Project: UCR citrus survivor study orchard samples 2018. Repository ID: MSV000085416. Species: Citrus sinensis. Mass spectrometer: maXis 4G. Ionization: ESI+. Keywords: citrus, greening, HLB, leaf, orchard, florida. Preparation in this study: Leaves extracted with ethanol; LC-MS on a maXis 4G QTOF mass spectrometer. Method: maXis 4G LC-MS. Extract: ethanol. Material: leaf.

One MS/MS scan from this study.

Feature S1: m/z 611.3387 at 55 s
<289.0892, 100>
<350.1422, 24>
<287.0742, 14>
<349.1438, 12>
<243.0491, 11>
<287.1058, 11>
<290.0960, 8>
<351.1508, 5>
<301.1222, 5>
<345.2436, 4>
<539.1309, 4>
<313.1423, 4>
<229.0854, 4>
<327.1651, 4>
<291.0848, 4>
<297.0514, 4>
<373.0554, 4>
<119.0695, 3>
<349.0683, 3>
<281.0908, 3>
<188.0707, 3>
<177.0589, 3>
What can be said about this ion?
Unassigned.
